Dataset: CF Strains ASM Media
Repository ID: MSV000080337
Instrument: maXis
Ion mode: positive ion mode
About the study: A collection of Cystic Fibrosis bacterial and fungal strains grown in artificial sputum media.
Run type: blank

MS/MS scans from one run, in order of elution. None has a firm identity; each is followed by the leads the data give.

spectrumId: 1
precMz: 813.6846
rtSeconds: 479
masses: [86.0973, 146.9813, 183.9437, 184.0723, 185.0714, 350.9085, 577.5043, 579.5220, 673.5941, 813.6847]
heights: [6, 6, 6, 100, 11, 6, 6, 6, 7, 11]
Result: Probably SM 42:2;O2, C47H93N2O6P, as [M+H]+.
Peaks: 86.0973 C5H12N+ | 184.0723 C5H15NO4P+ | 577.5043 C32H70N2O4P+ | 673.5941 C40H82O5P+ (C7H12N2O lost) | 813.6847 C47H94N2O6P+ (precursor)

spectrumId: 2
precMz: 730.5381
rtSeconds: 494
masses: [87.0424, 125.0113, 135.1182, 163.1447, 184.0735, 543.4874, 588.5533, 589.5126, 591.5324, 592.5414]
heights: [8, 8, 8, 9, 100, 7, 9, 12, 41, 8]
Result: Best ion formula, uncertain: C40H77NO8P+. Class: Glycerophospholipids.
Peaks: 135.1182 C10H15+ | 184.0735 C5H15NO4P+ | 543.4874 C33H68O3P+ (C7H9NO5 lost) | 588.5533 C35H74NO5+ (C5H3O3P lost) | 591.5324 C38H71O4+ (C2H6NO4P lost)

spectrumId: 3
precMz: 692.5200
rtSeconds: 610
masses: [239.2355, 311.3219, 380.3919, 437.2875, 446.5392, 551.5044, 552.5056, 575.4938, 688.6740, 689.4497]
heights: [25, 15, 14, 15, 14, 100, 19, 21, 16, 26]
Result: Best ion formula, uncertain: C37H75NO8P+. Class: Glycerophospholipids.
Peaks: 239.2355 C16H31O+ | 380.3919 C25H50NO+ | 551.5044 C35H67O4+ (C2H8NO4P lost)

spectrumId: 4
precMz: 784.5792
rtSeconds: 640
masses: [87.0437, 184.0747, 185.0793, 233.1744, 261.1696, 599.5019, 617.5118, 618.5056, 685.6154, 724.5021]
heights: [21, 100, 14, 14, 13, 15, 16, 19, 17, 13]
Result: Low-mass fragments fit 87.0437 C4H7O2+. No confident formula. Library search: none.

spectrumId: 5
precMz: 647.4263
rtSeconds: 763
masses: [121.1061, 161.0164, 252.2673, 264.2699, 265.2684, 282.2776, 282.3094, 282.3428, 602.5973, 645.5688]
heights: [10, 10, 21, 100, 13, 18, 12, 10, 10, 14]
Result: No confident formula. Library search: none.

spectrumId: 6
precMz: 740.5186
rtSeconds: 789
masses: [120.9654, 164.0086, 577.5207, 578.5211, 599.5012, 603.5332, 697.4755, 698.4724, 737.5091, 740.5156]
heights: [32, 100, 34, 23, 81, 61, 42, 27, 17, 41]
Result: Ion C39H76NNaO8P+, likely [M+Na]+ of C39H76NO8P; structure open. Class: Glycerophospholipids.
Peaks: 164.0086 C2H8NNaO4P+ | 599.5012 C37H68NaO4+ (C2H8NO4P lost) | 603.5332 C37H72NaO4+ (C2H4NO4P lost) | 697.4755 C37H71NaO8P+ (C2H5N lost) | 698.4724 C36H70NNaO8P+ (C3H6 lost) | 740.5156 C39H76NNaO8P+ (precursor)
